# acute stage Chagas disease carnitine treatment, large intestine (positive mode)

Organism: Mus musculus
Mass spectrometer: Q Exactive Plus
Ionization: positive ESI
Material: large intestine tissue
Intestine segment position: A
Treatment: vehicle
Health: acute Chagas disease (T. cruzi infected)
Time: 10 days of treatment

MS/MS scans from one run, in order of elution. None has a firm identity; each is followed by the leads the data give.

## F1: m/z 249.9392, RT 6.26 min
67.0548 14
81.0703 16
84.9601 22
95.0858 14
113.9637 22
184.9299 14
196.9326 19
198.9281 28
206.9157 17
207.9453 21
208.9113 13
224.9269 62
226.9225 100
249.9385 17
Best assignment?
Reads as inorganic or metal-containing ion.

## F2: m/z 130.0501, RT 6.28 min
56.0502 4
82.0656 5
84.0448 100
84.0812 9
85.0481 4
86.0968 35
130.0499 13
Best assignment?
Likely Pyroglutamic acid, O=C1CCC(C(=O)O)N1 or a close isomer (C5H7NO3, [M+H]+). Likely class: Carboxylic acids and derivatives.
Ranked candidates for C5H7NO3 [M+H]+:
  Pyroglutamic acid, O=C1CCC(C(=O)O)N1, p=44%
  4-hydroxy-2,3-dihydro-1H-pyrrole-2-carboxylic acid, O=C(O)C1CC(O)=CN1, p=3%
  something else, p=53%
Peaks:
  56.0502: C3H6N+ loss of C2H2O3
  84.0448: C4H6NO+ loss of CH2O2
  130.0499: precursor

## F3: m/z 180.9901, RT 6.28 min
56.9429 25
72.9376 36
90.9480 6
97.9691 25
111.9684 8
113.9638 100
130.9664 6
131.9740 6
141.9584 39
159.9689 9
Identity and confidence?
Reads as inorganic or metal-containing ion.
